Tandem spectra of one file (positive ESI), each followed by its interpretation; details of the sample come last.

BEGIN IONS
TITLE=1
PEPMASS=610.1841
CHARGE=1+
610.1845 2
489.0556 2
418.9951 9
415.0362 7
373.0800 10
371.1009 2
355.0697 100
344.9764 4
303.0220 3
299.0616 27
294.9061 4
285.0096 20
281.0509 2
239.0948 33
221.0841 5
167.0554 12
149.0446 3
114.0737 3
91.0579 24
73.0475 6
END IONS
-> Reads as siloxane background ion. Estimated probability 0.95. Retention 8.3 min.

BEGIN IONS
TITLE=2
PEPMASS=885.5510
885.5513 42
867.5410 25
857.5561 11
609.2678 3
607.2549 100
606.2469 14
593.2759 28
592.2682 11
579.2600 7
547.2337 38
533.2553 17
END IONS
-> [M+H]+ of C55H72N4O6; a weak lead is Pheophytin-b, C=Cc1c(C)c2cc3nc(c4c5[nH]c(cc6nc(cc1[nH]2)C(C=O)=C6CC)c(C)c5C(=O)C4C(=O)OC)C(CCC(=O)OCC=C(C)CCCC(C)CCCC(C)CCCC(C)C)C3C or something close to it. Class: Tetrapyrroles and derivatives. A better scan would help confirm this. Estimated probability 0.59. Retention 7.9 min.
Assigned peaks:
885.5513 precursor
867.5410 C55H71N4O5+ (loss of H2O)
857.5561 C54H73N4O5+ (loss of CO)
607.2549 C35H35N4O6+
606.2469 C35H34N4O6+•
593.2759 C35H37N4O5+
579.2600 C34H35N4O5+
547.2337 C33H31N4O4+
533.2553 C33H33N4O3+
Ranked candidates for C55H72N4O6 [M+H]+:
Pheophytin-b, C=Cc1c(C)c2cc3nc(c4c5[nH]c(cc6nc(cc1[nH]2)C(C=O)=C6CC)c(C)c5C(=O)C4C(=O)OC)C(CCC(=O)OCC=C(C)CCCC(C)CCCC(C)CCCC(C)C)C3C, p=59%
other, p=41%

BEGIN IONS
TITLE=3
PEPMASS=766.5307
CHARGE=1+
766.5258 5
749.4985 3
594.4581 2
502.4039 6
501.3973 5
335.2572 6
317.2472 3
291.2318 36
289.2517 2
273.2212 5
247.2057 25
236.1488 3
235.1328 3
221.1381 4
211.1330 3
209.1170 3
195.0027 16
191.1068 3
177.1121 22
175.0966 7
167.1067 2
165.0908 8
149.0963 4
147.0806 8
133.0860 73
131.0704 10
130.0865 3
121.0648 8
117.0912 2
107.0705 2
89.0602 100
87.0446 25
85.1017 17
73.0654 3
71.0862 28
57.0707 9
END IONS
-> [M+NH4]+ of C39H72O13; a weak lead is CCCCCCCCCc1ccc(OCCOCCOCCOCCOCCOCCOCCOCCOCCOCCOCCOCCO)cc1 or something close to it. Estimated probability 0.52. Retention 8.4 min.
Assigned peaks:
766.5258 precursor
335.2572 C21H35O3+
291.2318 C19H31O2+
273.2212 C19H29O+
247.2057 C17H27O+
221.1381 C10H21O5+
177.1121 C8H17O4+
175.0966 C8H15O4+
165.0908 C10H13O2+
149.0963 C10H13O+
147.0806 C10H11O+
133.0860 C6H13O3+
131.0704 C6H11O3+
121.0648 C8H9O+
89.0602 C4H9O2+
87.0446 C4H7O2+
85.1017 C6H13+
71.0862 C5H11+
57.0707 C4H9+
Ranked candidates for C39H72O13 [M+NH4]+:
CCCCCCCCCc1ccc(OCCOCCOCCOCCOCCOCCOCCOCCOCCOCCOCCOCCO)cc1, p=33%
CCCCCCC(C)(C)c1ccc(OCCOCCOCCOCCOCCOCCOCCOCCOCCOCCOCCOCCO)cc1, p=4%
other, p=63%

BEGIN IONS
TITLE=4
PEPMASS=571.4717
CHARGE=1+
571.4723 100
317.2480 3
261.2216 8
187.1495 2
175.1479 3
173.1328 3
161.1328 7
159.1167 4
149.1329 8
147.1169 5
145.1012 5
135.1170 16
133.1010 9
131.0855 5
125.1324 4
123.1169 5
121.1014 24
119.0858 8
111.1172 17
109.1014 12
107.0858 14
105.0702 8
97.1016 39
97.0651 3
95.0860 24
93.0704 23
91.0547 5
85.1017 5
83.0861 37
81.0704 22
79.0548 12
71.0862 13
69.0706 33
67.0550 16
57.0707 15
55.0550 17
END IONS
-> Tentative composition C37H63O4+. Retention 7.8 min.
Assigned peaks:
571.4723 precursor
317.2480 C21H33O2+
261.2216 C18H29O+
175.1479 C13H19+
173.1328 C13H17+
161.1328 C12H17+
159.1167 C12H15+
149.1329 C11H17+
147.1169 C11H15+
145.1012 C11H13+
135.1170 C10H15+
133.1010 C10H13+
131.0855 C10H11+
125.1324 C9H17+
123.1169 C9H15+
121.1014 C9H13+
119.0858 C9H11+
111.1172 C8H15+
109.1014 C8H13+
107.0858 C8H11+
105.0702 C8H9+
97.1016 C7H13+
97.0651 C6H9O+
95.0860 C7H11+
93.0704 C7H9+
91.0547 C7H7+
85.1017 C6H13+
83.0861 C6H11+
81.0704 C6H9+
79.0548 C6H7+
71.0862 C5H11+
69.0706 C5H9+
67.0550 C5H7+
57.0707 C4H9+
55.0550 C4H7+

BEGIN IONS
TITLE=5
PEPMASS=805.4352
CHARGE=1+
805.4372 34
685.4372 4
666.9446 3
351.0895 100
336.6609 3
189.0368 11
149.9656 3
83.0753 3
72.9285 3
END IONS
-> Tentative composition C41H66NaO14+. Estimated probability 0.86. Retention 6.9 min.
Assigned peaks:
805.4372 precursor
351.0895 C11H20NaO11+
189.0368 C5H10NaO6+

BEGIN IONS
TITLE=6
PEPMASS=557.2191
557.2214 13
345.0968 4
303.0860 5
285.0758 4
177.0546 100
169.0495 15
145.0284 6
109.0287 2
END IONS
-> Tentatively CC(O)CC(=O)OC(C)CC(=O)OC(C)CC(=O)OC(C)CC(=O)OC(C)CC(=O)OC(C)CC(=O)O (C24H38O13, [M+Na]+). A better scan would help confirm this. Estimated probability 0.62. Retention 6.8 min.
Assigned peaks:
557.2214 precursor
303.0860 C16H15O6+
177.0546 C10H9O3+
169.0495 C8H9O4+
145.0284 C9H5O2+
Ranked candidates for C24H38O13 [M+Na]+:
CC(O)CC(=O)OC(C)CC(=O)OC(C)CC(=O)OC(C)CC(=O)OC(C)CC(=O)OC(C)CC(=O)O, p=62%
other, p=38%

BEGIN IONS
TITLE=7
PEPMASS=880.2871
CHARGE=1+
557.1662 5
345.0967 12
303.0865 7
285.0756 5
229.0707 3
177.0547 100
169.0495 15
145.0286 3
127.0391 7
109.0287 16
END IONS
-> [M+NH4]+ of C40H46O21; a weak lead is COc1cc(C=CC(=O)OCC2OC(COC(C)=O)(OC3OC(COC(C)=O)C(O)C(OC(C)=O)C3OC(C)=O)C(OC(=O)C=Cc3ccc(O)c(OC)c3)C2O)ccc1O or something close to it. Estimated probability 0.53. Retention 6.8 min.
Assigned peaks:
557.1662 C28H29O12+
345.0967 C18H17O7+
303.0865 C16H15O6+
285.0756 C16H13O5+
177.0547 C10H9O3+
169.0495 C8H9O4+
109.0287 C6H5O2+
Ranked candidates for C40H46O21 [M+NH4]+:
COc1cc(C=CC(=O)OCC2OC(COC(C)=O)(OC3OC(COC(C)=O)C(OC(C)=O)C(O)C3OC(C)=O)C(OC(=O)C=Cc3ccc(O)c(OC)c3)C2O)ccc1O, p=30%
COc1cc(C=CC(=O)OCC2OC(COC(C)=O)(OC3OC(COC(C)=O)C(O)C(OC(C)=O)C3OC(C)=O)C(OC(=O)C=Cc3ccc(O)c(OC)c3)C2O)ccc1O, p=19%
COc1cc(C=CC(=O)OCC2OC(COC(C)=O)(OC3OC(COC(C)=O)C(OC(C)=O)C(OC(C)=O)C3O)C(OC(=O)C=Cc3ccc(O)c(OC)c3)C2O)ccc1O, p=9%
other, p=42%

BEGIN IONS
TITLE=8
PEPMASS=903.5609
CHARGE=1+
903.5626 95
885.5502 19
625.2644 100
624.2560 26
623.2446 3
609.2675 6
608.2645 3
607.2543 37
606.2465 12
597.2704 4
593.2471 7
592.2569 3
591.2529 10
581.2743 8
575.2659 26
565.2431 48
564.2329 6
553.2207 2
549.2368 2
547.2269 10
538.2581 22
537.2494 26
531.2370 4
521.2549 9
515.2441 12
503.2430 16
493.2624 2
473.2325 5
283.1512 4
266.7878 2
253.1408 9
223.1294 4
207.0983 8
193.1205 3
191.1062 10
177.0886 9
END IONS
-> [M+H]+ of C55H74N4O7; a weak lead is C=Cc1c(C)c2cc3nc(c4c5nc(cc6[nH]c(cc1[nH]2)c(C)c6CC)C(C)=C5C(=O)OC4(O)C(=O)OC)C(CCC(=O)OCC=C(C)CCCC(C)CCCC(C)CCCC(C)C)C3C or something close to it. Estimated probability 0.59. Retention 8.3 min.
Assigned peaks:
903.5626 precursor
885.5502 C55H73N4O6+ (loss of H2O)
625.2644 C35H37N4O7+
624.2560 C35H36N4O7+•
607.2543 C35H35N4O6+
606.2465 C35H34N4O6+•
581.2743 C34H37N4O5+
575.2659 C35H35N4O4+
565.2431 C33H33N4O5+
538.2581 C34H36NO5+
537.2494 C32H33N4O4+
531.2370 C32H35O7+
223.1294 C8H19N2O5+
207.0983 C7H15N2O5+
191.1062 C12H15O2+
Ranked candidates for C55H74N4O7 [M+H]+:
C=Cc1c(C)c2cc3nc(c4c5nc(cc6[nH]c(cc1[nH]2)c(C)c6CC)C(C)=C5C(=O)OC4(O)C(=O)OC)C(CCC(=O)OCC=C(C)CCCC(C)CCCC(C)CCCC(C)C)C3C, p=59%
other, p=41%

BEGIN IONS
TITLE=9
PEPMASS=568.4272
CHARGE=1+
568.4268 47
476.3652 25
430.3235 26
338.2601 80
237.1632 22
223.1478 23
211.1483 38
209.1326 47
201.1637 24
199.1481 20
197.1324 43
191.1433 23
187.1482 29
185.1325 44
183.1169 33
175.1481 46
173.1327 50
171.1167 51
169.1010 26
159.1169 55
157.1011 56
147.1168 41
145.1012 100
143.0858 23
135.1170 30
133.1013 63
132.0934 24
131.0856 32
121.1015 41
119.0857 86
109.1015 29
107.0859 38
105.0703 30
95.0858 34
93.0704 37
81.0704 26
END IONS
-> By mass alone: 173.1327 C13H17+, 171.1167 C13H15+, 169.1010 C13H13+, 159.1169 C12H15+, 157.1011 C12H13+, 147.1168 C11H15+, 145.1012 C11H13+, 143.0858 C11H11+, 135.1170 C10H15+, 133.1013 C10H13+, 131.0856 C10H11+, 121.1015 C9H13+, 119.0857 C9H11+, 109.1015 C8H13+, 107.0859 C8H11+, 105.0703 C8H9+, 95.0858 C7H11+, 93.0704 C7H9+, 81.0704 C6H9+. Candidate ion formulas, none certain: C38H54N3O+, score 0.22. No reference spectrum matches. Retention 7.9 min.

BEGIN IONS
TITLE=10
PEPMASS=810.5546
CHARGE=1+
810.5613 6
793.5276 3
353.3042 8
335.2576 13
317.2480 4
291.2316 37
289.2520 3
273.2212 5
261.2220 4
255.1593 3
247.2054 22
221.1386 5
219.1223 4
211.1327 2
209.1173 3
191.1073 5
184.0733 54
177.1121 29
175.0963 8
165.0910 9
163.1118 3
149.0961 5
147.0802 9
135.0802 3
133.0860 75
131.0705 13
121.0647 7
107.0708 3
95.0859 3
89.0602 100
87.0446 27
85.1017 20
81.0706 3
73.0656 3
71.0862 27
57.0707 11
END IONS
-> By mass alone: 149.0961 C10H13O+, 133.0860 C6H13O3+, 131.0705 C6H11O3+, 121.0647 C8H9O+, 89.0602 C4H9O2+, 87.0446 C4H7O2+, 85.1017 C6H13+, 71.0862 C5H11+. Often a marker: 133.0860 (polyethylene glycol unit), 89.0602 (polyethylene glycol unit); isomers are possible. No confident formula. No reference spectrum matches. Retention 8.4 min.

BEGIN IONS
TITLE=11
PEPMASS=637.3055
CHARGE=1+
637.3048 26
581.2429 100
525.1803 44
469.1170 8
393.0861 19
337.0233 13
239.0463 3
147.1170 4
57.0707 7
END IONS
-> Tentative composition C37H41N4O6+. A better scan would help confirm this. Retention 8.2 min.

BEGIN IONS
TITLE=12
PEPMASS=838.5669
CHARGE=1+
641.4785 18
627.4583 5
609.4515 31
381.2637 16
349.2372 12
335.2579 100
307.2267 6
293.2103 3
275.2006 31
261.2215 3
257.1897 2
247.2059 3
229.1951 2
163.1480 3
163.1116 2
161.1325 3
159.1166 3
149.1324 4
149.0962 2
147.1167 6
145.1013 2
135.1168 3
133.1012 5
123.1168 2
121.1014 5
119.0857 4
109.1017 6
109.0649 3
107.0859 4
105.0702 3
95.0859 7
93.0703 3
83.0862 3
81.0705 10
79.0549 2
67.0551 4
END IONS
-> By mass alone: 147.1167 C11H15+, 121.1014 C9H13+, 109.1017 C8H13+, 95.0859 C7H11+, 81.0705 C6H9+. No confident formula. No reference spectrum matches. Retention 8.3 min.

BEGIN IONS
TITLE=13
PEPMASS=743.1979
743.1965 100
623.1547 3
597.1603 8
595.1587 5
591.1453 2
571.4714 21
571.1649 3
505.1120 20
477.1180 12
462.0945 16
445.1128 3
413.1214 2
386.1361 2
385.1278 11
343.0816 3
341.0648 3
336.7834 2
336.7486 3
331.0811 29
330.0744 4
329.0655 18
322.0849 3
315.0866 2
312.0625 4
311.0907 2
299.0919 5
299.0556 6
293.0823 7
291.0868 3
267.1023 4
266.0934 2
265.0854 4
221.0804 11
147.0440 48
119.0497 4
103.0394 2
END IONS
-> Ion C39H35O15+, likely [M+H]+ of C39H34O15; structure open. Estimated probability 0.77. Retention 6.8 min.
Assigned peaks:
743.1965 precursor
623.1547 C35H27O11+
597.1603 C30H29O13+
595.1587 C34H27O10+
591.1453 C38H23O7+
505.1120 C27H21O10+
477.1180 C26H21O9+
462.0945 C25H18O9+•
445.1128 C22H21O10+
385.1278 C21H21O7+
343.0816 C18H15O7+
341.0648 C18H13O7+
331.0811 C17H15O7+
329.0655 C17H13O7+
299.0919 C17H15O5+
299.0556 C16H11O6+
291.0868 C15H15O6+
267.1023 C17H15O3+
265.0854 C17H13O3+
221.0804 C12H13O4+
147.0440 C9H7O2+
119.0497 C8H7O+

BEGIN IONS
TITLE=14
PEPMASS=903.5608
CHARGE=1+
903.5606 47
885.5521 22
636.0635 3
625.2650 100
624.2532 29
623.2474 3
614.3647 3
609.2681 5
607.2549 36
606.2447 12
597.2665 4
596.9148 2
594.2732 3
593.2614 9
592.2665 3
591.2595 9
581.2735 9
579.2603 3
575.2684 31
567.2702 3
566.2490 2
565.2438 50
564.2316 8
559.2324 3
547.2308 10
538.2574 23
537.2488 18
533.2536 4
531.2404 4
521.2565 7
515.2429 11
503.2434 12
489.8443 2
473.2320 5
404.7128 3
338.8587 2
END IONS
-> [M+H]+ of C55H74N4O7; a weak lead is C=Cc1c(C)c2cc3nc(c4c5nc(cc6[nH]c(cc1[nH]2)c(C)c6CC)C(C)=C5C(=O)OC4(O)C(=O)OC)C(CCC(=O)OCC=C(C)CCCC(C)CCCC(C)CCCC(C)C)C3C or something close to it. Estimated probability 0.60. Retention 7.8 min.
Assigned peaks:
903.5606 precursor
885.5521 C55H73N4O6+ (loss of H2O)
625.2650 C35H37N4O7+
607.2549 C35H35N4O6+
591.2595 C35H35N4O5+
575.2684 C37H37NO5+•
565.2438 C33H33N4O5+
537.2488 C32H33N4O4+
Ranked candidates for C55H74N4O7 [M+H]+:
C=Cc1c(C)c2cc3nc(c4c5nc(cc6[nH]c(cc1[nH]2)c(C)c6CC)C(C)=C5C(=O)OC4(O)C(=O)OC)C(CCC(=O)OCC=C(C)CCCC(C)CCCC(C)CCCC(C)C)C3C, p=60%
other, p=40%

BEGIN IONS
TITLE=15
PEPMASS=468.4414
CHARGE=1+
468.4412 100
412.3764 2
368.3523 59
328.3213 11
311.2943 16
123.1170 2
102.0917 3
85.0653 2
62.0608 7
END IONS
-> Likely CCCCCCCCCCCCCCCCCC(=O)OCCN1C(C)(C)CC(O)CC1(C)C or a close isomer (C29H57NO3, [M+H]+). Estimated probability 0.71. Retention 7.7 min.
Assigned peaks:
468.4412 precursor
368.3523 C23H46NO2+
328.3213 C20H42NO2+
311.2943 C20H39O2+
102.0917 C5H12NO+
85.0653 C5H9O+
62.0608 C2H8NO+
Ranked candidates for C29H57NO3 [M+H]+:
CCCCCCCCCCCCCCCCCC(=O)OCCN1C(C)(C)CC(O)CC1(C)C, p=71%
other, p=29%

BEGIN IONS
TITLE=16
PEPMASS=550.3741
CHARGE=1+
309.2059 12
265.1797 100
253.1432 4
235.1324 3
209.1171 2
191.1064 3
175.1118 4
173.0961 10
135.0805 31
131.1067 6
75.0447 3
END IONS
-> Tentatively CCCCOCCOCC(O)COc1ccc(C(C)(C)c2ccc(OCC(O)COCCCC)cc2)cc1 (C31H48O7, [M+NH4]+). Estimated probability 0.65. Retention 8.3 min.
Assigned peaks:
309.2059 C18H29O4+
265.1797 C16H25O3+
173.0961 C12H13O+
135.0805 C9H11O+
131.1067 C7H15O2+
Ranked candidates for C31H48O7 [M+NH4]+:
CCCCOCCOCC(O)COc1ccc(C(C)(C)c2ccc(OCC(O)COCCCC)cc2)cc1, p=65%
CC(C)COCCOCC(O)COc1ccc(C(C)(C)c2ccc(OCC(O)COCC(C)C)cc2)cc1 (in silico), p=3%
other, p=32%

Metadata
Organism: Clusia rosea
Mass spectrometer: Orbitrap Fusion
Setting: botanical garden, adult live plants
Material: leaf
Data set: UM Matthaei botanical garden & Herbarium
Tags: Plant peptides
